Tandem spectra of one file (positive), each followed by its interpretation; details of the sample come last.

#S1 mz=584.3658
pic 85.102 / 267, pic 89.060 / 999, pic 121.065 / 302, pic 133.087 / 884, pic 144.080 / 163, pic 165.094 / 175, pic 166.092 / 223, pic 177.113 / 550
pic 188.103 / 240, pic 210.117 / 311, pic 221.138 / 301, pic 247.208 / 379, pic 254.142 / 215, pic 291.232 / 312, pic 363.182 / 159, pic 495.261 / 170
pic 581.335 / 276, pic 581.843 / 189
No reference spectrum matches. No confident formula. Low-mass fragments fit 89.060 C4H9O2+, 85.102 C6H13+. Commonly read as 89.060 (polyethylene glycol unit), though other structures fit. Eluted at 6.3 min.

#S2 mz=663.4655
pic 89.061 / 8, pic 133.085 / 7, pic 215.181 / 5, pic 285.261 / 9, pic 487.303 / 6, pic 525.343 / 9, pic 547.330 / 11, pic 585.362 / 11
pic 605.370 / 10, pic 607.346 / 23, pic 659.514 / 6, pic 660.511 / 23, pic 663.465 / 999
Tentative composition C33H68NaO11+. Another ion of the same compound would help confirm this. Eluted at 6.9 min.

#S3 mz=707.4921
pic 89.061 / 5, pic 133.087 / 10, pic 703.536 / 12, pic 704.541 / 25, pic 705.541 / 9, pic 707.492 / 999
Tentative composition C35H72NaO12+. Another ion of the same compound would help confirm this. Eluted at 6.9 min.

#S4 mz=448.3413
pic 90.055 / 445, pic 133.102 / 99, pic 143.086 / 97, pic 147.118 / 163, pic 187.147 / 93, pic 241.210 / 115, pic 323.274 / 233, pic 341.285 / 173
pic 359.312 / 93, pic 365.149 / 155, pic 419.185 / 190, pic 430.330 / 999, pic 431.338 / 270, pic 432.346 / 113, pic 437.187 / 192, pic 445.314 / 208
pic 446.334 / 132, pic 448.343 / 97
The ion is C27H46NO4+. A better scan would help confirm this. Eluted at 5.7 min.

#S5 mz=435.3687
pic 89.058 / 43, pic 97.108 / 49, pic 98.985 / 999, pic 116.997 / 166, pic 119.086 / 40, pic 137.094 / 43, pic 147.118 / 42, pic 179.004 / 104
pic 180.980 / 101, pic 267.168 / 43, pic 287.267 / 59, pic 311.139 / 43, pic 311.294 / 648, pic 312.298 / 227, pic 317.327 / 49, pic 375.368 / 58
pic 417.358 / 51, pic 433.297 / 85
Tentative composition C24H51O6+. The call may need more than this one scan. Much of the strong signal is not assigned to this ion. Eluted at 8.3 min.

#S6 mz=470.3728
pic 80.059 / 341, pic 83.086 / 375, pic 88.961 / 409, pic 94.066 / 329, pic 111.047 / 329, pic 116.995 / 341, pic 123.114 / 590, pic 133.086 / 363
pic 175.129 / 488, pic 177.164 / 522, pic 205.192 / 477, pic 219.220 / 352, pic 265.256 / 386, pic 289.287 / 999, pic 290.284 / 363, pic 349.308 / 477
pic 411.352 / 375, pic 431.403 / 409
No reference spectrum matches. Formula candidates: C25H54NNaO3P+ 0.18. Low-mass fragments fit 94.066 C6H8N+, 83.086 C6H11+. Eluted at 7.9 min.

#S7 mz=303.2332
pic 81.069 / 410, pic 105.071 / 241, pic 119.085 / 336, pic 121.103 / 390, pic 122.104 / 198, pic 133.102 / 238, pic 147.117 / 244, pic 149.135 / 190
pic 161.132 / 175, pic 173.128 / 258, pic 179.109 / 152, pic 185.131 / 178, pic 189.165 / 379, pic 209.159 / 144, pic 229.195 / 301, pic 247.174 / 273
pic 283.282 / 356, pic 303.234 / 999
The ion is C20H31O2+. Eluted at 5.9 min.

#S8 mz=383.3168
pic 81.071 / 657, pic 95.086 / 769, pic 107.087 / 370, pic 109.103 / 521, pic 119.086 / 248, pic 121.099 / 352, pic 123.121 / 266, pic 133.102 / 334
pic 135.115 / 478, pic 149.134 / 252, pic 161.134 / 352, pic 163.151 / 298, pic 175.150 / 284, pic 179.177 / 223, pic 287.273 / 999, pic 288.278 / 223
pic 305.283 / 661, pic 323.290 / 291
C23H43O4+; most likely C23H42O4 as [M+H]+. No structure assigned. Eluted at 7.2 min.

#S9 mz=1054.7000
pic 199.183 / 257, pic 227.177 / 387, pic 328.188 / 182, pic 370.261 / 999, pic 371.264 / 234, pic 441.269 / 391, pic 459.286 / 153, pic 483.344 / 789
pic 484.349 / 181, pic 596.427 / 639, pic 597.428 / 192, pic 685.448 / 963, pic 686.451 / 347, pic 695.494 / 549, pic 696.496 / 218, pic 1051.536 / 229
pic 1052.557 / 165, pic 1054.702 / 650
[M+H]+ of C53H95N7O14; a weak lead is CCC(C)CCCCCCCCC(O)CC(=O)NC(CCC(=O)O)C(=O)NC(CC(C)C)C(=O)NC(CC(C)C)C(=O)NC(C(=O)NC(CC(=O)O)C(=O)NC(CC(C)C)C(=O)NC(CC(C)C)C(=O)O)C(C)C or something close to it. Likely class: Carboxylic acids and derivatives. Confidence 0.52. Eluted at 7.0 min.
Annotated peaks: 199.183: C11H23N2O+ | 227.177: C12H23N2O2+ | 1054.702: C53H96N7O14+ (precursor)
Candidates for C53H95N7O14 [M+H]+, with the chance of each: Gageostatin B, CCC(C)CC(C)CCCCCC(O)CC(=O)NC(CCC(=O)O)C(=O)NC(CC(C)C)C(=O)NC(CC(C)C)C(=O)NC(C(=O)NC(CC(=O)O)C(=O)NC(CC(C)C)C(=O)NC(CC(C)C)C(=O)O)C(C)C: 0.10 | CCC(C)CCCCCCCCC(O)CC(=O)NC(CCC(=O)O)C(=O)NC(CC(C)C)C(=O)NC(CC(C)C)C(=O)NC(C(=O)NC(CC(=O)O)C(=O)NC(CC(C)C)C(=O)NC(CC(C)C)C(=O)O)C(C)C: 0.09 | CC(C)CCCCCCCCCC(O)CC(=O)NC(CCC(=O)O)C(=O)NC(CC(C)C)C(=O)NC(CC(C)C)C(=O)NC(C(=O)NC(CC(=O)O)C(=O)NC(CC(C)C)C(=O)NC(CC(C)C)C(=O)O)C(C)C: 0.08 | not listed: 0.73

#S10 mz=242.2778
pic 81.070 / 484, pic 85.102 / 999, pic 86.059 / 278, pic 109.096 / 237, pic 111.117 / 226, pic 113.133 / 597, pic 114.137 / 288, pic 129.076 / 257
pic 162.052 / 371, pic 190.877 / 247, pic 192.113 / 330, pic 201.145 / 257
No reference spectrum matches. No confident formula. Eluted at 7.0 min.

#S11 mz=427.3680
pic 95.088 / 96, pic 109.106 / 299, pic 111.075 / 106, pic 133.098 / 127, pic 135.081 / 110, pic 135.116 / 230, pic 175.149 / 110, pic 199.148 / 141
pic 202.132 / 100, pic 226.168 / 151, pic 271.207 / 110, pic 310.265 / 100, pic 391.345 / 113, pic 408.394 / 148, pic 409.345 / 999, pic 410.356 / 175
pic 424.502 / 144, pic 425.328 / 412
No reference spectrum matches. No confident formula. Eluted at 7.9 min.

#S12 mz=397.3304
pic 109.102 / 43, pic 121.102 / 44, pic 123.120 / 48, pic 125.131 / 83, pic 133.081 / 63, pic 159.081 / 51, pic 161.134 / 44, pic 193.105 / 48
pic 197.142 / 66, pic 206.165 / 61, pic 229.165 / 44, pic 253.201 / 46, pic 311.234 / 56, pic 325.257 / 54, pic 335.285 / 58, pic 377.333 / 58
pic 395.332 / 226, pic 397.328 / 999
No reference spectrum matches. No confident formula. Low-mass fragments fit 161.134 C12H17+, 121.102 C9H13+, 109.102 C8H13+. Eluted at 8.0 min.

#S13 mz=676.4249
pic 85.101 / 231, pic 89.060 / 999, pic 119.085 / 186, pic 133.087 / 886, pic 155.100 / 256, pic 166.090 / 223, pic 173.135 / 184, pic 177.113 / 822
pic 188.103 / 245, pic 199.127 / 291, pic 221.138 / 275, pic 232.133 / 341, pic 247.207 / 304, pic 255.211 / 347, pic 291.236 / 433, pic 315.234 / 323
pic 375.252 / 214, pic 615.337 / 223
Tentative composition C34H62NO12+. A better scan would help confirm this. Confidence 0.77. Eluted at 6.1 min.
Annotated peaks: 85.101: C6H13+ | 89.060: C4H9O2+ | 119.085: C9H11+ | 177.113: C8H17O4+ | 232.133: C14H18NO2+ | 247.207: C17H27O+ | 255.211: C19H27+ | 315.234: C21H31O2+

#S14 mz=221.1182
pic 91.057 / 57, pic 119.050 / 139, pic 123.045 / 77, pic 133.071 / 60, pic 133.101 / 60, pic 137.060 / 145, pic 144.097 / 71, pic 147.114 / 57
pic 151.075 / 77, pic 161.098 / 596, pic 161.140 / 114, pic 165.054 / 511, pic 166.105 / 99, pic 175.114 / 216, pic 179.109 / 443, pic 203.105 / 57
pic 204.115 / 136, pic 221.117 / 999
The ion is C13H17O3+. A better scan would help confirm this. Eluted at 6.0 min.

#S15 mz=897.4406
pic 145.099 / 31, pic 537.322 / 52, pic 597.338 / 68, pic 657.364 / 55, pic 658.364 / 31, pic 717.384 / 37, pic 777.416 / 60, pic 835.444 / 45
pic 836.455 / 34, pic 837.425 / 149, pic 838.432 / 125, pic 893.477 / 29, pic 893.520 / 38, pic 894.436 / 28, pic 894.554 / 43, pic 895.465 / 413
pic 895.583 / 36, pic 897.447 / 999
Tentative composition C43H70NaO18+. A better scan would help confirm this. Eluted at 6.7 min.

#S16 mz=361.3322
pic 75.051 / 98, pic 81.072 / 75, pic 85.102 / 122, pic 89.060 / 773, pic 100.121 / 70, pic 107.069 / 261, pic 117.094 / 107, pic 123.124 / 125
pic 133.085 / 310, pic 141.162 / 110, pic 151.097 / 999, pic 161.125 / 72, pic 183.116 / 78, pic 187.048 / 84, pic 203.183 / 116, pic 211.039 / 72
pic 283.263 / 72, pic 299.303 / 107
C21H45O4+; most likely C21H44O4 as [M+H]+. No structure assigned. A better scan would help confirm this. Confidence 0.89. Eluted at 7.7 min.
Annotated peaks: 85.102: C6H13+ | 151.097: C6H15O4+ | 283.263: C18H35O2+
Candidates for C21H44O4 [M+H]+, with the chance of each: 2-[2-(2-pentadecoxyethoxy)ethoxy]ethanol, CCCCCCCCCCCCCCCOCCOCCOCCO: 0.32 | 2-[2-[2-(2-methyltetradecan-3-yloxy)ethoxy]ethoxy]ethanol, CCCCCCCCCCCC(OCCOCCOCCO)C(C)C: 0.03 | not listed: 0.65

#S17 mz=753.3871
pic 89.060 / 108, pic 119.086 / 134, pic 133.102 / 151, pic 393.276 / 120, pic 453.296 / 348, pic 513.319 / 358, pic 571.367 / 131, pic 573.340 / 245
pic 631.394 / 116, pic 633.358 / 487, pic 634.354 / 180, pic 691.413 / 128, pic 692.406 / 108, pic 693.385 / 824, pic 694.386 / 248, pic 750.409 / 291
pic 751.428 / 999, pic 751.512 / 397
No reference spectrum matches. No confident formula. Low-mass fragments fit 119.086 C9H11+, 89.060 C4H9O2+. Eluted at 6.7 min.

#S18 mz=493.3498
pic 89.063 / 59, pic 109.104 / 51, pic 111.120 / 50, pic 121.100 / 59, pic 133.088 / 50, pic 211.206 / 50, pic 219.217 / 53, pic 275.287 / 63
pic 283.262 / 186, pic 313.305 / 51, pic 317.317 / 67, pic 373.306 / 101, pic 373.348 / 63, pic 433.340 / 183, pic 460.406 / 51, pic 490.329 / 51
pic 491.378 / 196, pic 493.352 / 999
Tentative composition C27H50NaO6+. A better scan would help confirm this. Eluted at 8.2 min.

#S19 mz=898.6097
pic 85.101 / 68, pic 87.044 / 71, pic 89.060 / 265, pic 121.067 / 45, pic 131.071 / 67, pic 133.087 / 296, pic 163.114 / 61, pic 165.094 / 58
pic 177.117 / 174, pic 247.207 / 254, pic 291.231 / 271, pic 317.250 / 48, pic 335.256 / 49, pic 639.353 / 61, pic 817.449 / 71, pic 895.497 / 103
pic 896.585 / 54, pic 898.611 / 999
Tentative composition C45H88NO16+. Confidence 0.79. Eluted at 6.4 min.
Annotated peaks: 85.101: C6H13+ | 87.044: C4H7O2+ | 89.060: C4H9O2+ | 131.071: C6H11O3+ | 177.117: C11H15NO+• | 247.207: C17H27O+ | 317.250: C21H33O2+ | 639.353: C29H53NO14+• | 898.611: C45H88NO16+ (precursor)

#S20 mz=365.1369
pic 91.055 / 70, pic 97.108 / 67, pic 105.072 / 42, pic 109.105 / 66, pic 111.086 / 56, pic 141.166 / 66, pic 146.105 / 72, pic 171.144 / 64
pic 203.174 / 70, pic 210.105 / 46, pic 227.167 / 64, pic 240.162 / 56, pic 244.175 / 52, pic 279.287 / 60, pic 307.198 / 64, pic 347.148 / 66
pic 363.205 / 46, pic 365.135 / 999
Tentative composition C20H22NaO5+. Another ion of the same compound would help confirm this. Eluted at 6.1 min.

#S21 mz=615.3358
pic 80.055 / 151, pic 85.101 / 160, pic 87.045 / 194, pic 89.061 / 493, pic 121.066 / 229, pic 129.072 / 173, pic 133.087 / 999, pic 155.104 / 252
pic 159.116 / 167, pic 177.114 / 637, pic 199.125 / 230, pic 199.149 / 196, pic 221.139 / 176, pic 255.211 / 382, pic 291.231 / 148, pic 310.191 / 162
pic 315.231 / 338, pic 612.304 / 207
Tentative composition C31H51O12+. A better scan would help confirm this. Eluted at 6.1 min.

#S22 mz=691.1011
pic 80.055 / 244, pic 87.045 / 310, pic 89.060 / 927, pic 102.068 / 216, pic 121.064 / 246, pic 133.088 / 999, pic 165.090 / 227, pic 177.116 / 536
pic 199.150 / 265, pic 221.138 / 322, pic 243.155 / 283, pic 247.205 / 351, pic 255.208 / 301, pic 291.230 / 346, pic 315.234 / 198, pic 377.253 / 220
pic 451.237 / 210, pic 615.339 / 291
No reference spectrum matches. No confident formula. Low-mass fragments fit 89.060 C4H9O2+, 87.045 C4H7O2+. Commonly read as 89.060 (polyethylene glycol unit), though other structures fit. Eluted at 6.1 min.

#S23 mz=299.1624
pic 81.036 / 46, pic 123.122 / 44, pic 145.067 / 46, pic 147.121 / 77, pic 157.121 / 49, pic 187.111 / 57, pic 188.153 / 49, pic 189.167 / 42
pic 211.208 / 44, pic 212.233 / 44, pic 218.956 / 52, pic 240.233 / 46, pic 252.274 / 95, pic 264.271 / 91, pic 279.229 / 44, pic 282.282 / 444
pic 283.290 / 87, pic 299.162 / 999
The ion is C17H24NaO3+. Another ion of the same compound would help confirm this. Eluted at 6.0 min.

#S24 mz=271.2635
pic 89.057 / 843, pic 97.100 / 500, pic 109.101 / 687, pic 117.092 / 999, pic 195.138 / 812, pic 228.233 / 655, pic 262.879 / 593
C17H35O2+; most likely C17H34O2 as [M+H]+. No structure assigned. Eluted at 7.9 min.

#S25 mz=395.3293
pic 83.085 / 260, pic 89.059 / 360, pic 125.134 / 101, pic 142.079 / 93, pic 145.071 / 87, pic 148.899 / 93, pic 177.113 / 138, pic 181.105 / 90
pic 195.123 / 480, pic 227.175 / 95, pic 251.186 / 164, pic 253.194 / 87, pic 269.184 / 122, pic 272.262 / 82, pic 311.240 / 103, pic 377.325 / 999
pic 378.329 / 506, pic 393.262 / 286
Tentative composition C28H43O+. A better scan would help confirm this. Much of the strong signal is not assigned to this ion. Eluted at 7.1 min.

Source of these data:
Organism: Homo sapiens
Mass spectrometer: maXis
Study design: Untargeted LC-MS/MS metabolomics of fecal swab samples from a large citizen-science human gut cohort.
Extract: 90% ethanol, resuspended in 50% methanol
Clinical group: unhealthy (not otherwise specified)
Material: feces
Project: AmericanGut3K dataset
MassIVE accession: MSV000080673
